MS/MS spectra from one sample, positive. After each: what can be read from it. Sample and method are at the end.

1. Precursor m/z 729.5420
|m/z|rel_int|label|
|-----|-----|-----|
|85.101|8|C6H13+|
|89.061|48|C4H9O2+|
|113.134|10|C8H17+|
|127.148|7|C9H19+|
|133.086|100|C6H13O3+|
|134.090|7||
|177.113|47|C8H17O4+|
|183.211|8|C13H27+|
|221.140|8|C10H21O5+|
|727.463|9||
Call: Tentative composition C37H77O13+. This ion alone may not settle the call. RT 439 s.

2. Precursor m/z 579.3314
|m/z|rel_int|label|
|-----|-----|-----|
|180.990|41|C4H6O6P+|
|199.000|8|C4H8O7P+|
|219.006|8||
|235.000|33|C7H8O7P+|
|237.052|9|C8H14O6P+|
|244.985|22|C8H6O7P+|
|262.995|100||
|263.998|9||
|319.059|15||
|375.121|8||
Call: Likely formula C28H51O10P ([M+H]+, ion C28H52O10P+). A better scan would help confirm this. RT 492 s.
Ranked candidates for C28H51O10P [M+H]+: CCCCOC(=O)CC(C(=O)OCCCC)P(=O)(OCCCC)C(CC(=O)OCCCC)C(=O)OCCCC (in silico): 13%; none of these: 87%

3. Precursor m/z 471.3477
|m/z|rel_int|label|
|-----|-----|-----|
|123.117|9|C9H15+|
|133.098|9||
|261.102|9||
|383.334|22|C27H43O+ (loss of C3H4O3)|
|425.340|15|C29H45O2+ (loss of CH2O2)|
|453.339|100|C30H45O3+ (loss of H2O)|
|454.337|14||
|455.347|14||
|469.321|20||
Call: Likely formula C30H46O4 ([M+H]+, ion C30H47O4+). RT 472 s.
Ranked candidates for C30H46O4 [M+H]+: CC1(C)CCC2(C)CCC3(C)C(=CC4OC(=O)CC5(C)C(C(C)(C)C(=O)O)CCC3(C)C45)C2C1: 9%; enoxolone, CC1(C(=O)O)CCC2(C)CCC3(C)C(=CC(=O)C4C5(C)CCC(O)C(C)(C)C5CCC43C)C2C1: 4%; none of these: 87%

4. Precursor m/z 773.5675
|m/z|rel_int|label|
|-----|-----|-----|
|89.061|39|C4H9O2+|
|117.091|8|C6H13O2+|
|127.150|8|C9H19+|
|133.086|100|C6H13O3+|
|134.090|8||
|177.113|41|C8H17O4+|
|183.211|19|C13H27+|
|221.137|11|C10H21O5+|
|315.290|9|C19H39O3+|
|770.495|7||
Call: Tentative composition C39H81O14+. This ion alone may not settle the call. RT 443 s.

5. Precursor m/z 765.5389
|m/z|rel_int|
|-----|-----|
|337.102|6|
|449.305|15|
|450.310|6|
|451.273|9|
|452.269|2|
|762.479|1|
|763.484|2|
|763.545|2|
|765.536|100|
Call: Tentative composition C42H79NaO8P+. This ion alone may not settle the call. RT 477 s.

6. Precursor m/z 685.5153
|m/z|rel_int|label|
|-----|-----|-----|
|85.103|12|C6H13+|
|89.061|53|C4H9O2+|
|131.073|8||
|133.087|100|C6H13O3+|
|134.091|9||
|177.112|52|C8H17O4+|
|183.213|9|C13H27+|
|221.139|10|C10H21O5+|
|271.264|7|C17H35O2+|
|362.233|7||
Call: Tentatively CCCCCCCCCCCCCOCCOCCOCCOCCOCCOCCOCCOCCOCCOCCOCCO or a related isomer (C35H72O12, [M+H]+). Class: Organooxygen compounds. RT 438 s.
Ranked candidates for C35H72O12 [M+H]+: CCCCCCCCCCCCCOCCOCCOCCOCCOCCOCCOCCOCCOCCOCCOCCO: 42%; CC(C)CCCCCCCCCCOCCOCCOCCOCCOCCOCCOCCOCCOCCOCCOCCO: 5%; none of these: 53%

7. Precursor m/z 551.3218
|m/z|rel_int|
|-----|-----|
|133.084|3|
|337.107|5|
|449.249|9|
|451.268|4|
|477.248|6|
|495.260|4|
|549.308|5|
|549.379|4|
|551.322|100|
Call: Tentative composition C33H44FN2O4+. A better scan would help confirm this. RT 505 s.

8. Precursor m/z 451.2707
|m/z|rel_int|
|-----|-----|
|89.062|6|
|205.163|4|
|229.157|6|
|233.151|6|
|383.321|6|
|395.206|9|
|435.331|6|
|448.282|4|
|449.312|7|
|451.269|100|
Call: Tentative composition C23H40NaO7+. This ion alone may not settle the call. RT 471 s.

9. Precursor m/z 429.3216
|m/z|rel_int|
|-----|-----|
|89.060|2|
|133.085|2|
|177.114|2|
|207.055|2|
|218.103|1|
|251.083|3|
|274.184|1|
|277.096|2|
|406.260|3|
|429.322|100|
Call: Low-mass fragments fit 89.060 C4H9O2+. No formula scored well. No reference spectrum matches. RT 442 s.

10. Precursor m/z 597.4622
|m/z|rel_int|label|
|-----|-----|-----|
|85.103|14||
|89.061|39|C4H9O2+|
|133.087|100|C6H13O3+|
|177.113|44|C8H17O4+|
|221.140|10|C10H21O5+|
|233.080|9||
|362.233|8||
|381.102|8||
|479.172|8||
|595.387|25||
Call: Likely formula C31H64O10 ([M+H]+, ion C31H65O10+). Class: Organooxygen compounds. A better scan would help confirm this. RT 437 s.
Ranked candidates for C31H64O10 [M+H]+: CCCCCCCCCCCCCOCCOCCOCCOCCOCCOCCOCCOCCOCCO: 21%; CC(C)CCCCCCCCCCOCCOCCOCCOCCOCCOCCOCCOCCOCCO: 3%; CCCCCCCCCCC(C)COCCOCCOCCOCCOCCOCCOCCOCCOCCO: 3%; none of these: 73%

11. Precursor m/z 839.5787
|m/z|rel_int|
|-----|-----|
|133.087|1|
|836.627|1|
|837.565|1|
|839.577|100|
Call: Tentative composition C41H84NaO15+. A better scan would help confirm this. RT 440 s.

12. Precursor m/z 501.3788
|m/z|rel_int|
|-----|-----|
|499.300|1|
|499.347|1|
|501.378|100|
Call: Tentative composition C26H54NaO7+. This ion alone may not settle the call. RT 487 s.

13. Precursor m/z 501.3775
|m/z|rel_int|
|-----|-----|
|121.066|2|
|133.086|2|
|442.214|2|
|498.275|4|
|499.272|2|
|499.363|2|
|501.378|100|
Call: Tentative composition C26H54NaO7+. This ion alone may not settle the call. RT 489 s.

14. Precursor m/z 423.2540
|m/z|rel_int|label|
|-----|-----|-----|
|89.061|2||
|134.985|11|C3H4O4P+|
|152.995|50|C3H6O5P+|
|162.980|34|C4H4O5P+|
|180.991|100|C4H6O6P+|
|181.994|4||
|199.001|15||
|237.053|4|C8H14O6P+|
Call: Tentatively dibutyl 2-dibutoxyphosphorylbutanedioate, CCCCOC(=O)CC(C(=O)OCCCC)P(=O)(OCCCC)OCCCC (C20H39O7P, [M+H]+). A better scan would help confirm this. RT 449 s.
Ranked candidates for C20H39O7P [M+H]+: dibutyl 2-dibutoxyphosphorylbutanedioate, CCCCOC(=O)CC(C(=O)OCCCC)P(=O)(OCCCC)OCCCC: 57%; none of these: 43%

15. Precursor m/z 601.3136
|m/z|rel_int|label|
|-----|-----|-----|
|179.068|13|C8H12NaO3+|
|259.034|15||
|315.098|38||
|316.102|5||
|471.178|9|C20H33NaO9P+|
|499.245|10||
|527.241|16|C24H41NaO9P+ (loss of C4H10O)|
|528.243|4||
|545.251|14|C24H43NaO10P+ (loss of C4H8)|
|601.313|100|C28H51NaO10P+ (precursor)|
Call: Likely formula C28H51O10P ([M+Na]+, ion C28H51NaO10P+). A better scan would help confirm this. RT 493 s.

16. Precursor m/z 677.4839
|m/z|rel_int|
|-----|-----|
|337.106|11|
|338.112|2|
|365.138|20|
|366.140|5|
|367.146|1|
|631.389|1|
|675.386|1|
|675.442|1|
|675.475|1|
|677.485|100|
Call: Tentative composition C34H70NaO11+. This ion alone may not settle the call. RT 466 s.

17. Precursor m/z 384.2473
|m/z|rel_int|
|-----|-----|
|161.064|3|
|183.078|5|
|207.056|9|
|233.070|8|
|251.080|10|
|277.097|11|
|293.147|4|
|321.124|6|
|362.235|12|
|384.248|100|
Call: Likely calcium adduct ion: CaC16H39N3O3Na+. RT 444 s.

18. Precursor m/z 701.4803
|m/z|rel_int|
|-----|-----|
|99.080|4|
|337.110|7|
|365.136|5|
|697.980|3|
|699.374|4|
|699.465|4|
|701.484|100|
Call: Tentative composition C36H70NaO11+. A better scan would help confirm this. RT 509 s.

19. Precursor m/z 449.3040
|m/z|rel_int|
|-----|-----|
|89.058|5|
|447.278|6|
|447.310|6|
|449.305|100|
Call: Ion formula C28H42NaO3+; adduct and structure open. This ion alone may not settle the call. RT 486 s.

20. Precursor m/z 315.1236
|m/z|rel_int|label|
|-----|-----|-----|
|105.034|26|C7H5O+|
|106.037|4||
|149.060|100|C9H9O2+|
|150.064|13||
Call: [M+H]+ of C18H18O5; probably Diethylene glycol dibenzoate, O=C(OCCOCCOC(=O)c1ccccc1)c1ccccc1 or a near isomer. RT 481 s.
Ranked candidates for C18H18O5 [M+H]+: Diethylene glycol dibenzoate, O=C(OCCOCCOC(=O)c1ccccc1)c1ccccc1: 42%; none of these: 58%

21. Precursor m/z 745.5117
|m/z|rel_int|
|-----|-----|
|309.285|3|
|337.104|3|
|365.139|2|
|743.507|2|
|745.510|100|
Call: Tentative composition C38H74NaO12+. This ion alone may not settle the call. RT 506 s.

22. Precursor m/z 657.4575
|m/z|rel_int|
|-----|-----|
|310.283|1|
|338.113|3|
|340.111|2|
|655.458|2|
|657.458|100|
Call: Ion formula C34H66NaO10+; adduct and structure open. A better scan would help confirm this. RT 508 s.

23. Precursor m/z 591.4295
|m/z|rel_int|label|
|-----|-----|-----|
|411.364|100|C29H47O+|
|412.367|31||
|413.372|4||
|429.377|4|C29H49O2+|
|589.432|59||
|591.436|4||
Call: Likely formula C35H58O7 ([M+H]+, ion C35H59O7+). A better scan would help confirm this. RT 479 s.
Ranked candidates for C35H58O7 [M+H]+: CCC(CCC(C)C1CCC2C3C(=O)C=C4CC(OC5OC(CO)C(O)C(O)C5O)CCC4(C)C3CCC12C)C(C)C: 43%; none of these: 57%

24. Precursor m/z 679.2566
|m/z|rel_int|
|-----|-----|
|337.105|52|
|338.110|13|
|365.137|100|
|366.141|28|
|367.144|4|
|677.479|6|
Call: Formula candidates: C33H43O15+, score 0.23. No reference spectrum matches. RT 491 s.

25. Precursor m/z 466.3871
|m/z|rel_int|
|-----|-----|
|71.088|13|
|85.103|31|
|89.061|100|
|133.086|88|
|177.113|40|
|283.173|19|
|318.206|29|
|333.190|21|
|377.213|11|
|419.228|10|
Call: Low-mass fragments fit 89.061 C4H9O2+, 85.103 C6H13+. No formula scored well. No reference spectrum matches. RT 445 s.

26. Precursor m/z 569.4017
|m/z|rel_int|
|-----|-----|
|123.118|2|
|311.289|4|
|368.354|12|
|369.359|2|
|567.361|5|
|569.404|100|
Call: Ion formula C30H58NaO8+; adduct and structure open. This ion alone may not settle the call. RT 511 s.

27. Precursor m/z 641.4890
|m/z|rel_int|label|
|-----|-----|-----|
|85.103|11|C6H13+|
|89.061|45|C4H9O2+|
|113.132|8|C8H17+|
|127.150|9|C9H19+|
|133.087|100|C6H13O3+|
|134.091|8||
|175.098|8|C8H15O4+|
|177.112|40|C8H17O4+|
|221.140|11|C10H21O5+|
|639.415|14||
Call: Likely formula C33H68O11 ([M+H]+, ion C33H69O11+). Class: Organooxygen compounds. A better scan would help confirm this. RT 437 s.
Ranked candidates for C33H68O11 [M+H]+: C13-Alcohol-10-ethoxylate, CCCCCCCCCCCCCOCCOCCOCCOCCOCCOCCOCCOCCOCCOCCO: 27%; none of these: 73%

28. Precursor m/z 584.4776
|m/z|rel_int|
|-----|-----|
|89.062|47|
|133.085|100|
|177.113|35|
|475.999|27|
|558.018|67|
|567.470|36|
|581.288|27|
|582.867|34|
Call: Tentative composition C30H66NO9+. A better scan would help confirm this. RT 484 s.

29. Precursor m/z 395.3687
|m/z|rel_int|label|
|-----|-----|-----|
|119.086|32|C9H11+|
|131.085|37|C10H11+|
|133.101|78|C10H13+|
|145.101|100|C11H13+|
|147.118|62|C11H15+|
|157.101|42|C12H13+|
|159.117|94|C12H15+|
|161.132|33|C12H17+|
|199.148|28|C15H19+|
|395.371|71|C29H47+ (precursor)|
Call: Likely formula C29H50O2 ([M+H-2H2O]+, ion C29H47+). Class: Steroids and steroid derivatives. RT 466 s.

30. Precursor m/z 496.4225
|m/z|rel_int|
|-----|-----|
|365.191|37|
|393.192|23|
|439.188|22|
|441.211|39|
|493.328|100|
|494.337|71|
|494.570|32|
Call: Tentative composition C26H58NO7+. A better scan would help confirm this. Some main peaks are unassigned, so the spectrum may be mixed. RT 486 s.

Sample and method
Organism or sample type: Homo sapiens
Acquired on: maXis
Preparation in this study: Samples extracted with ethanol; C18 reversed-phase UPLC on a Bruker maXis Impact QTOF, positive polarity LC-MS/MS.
Clinical group: healthy late preterm infant
Method: C18 RP-UPLC maXis Impact positive mode
Material: skin swab
Repository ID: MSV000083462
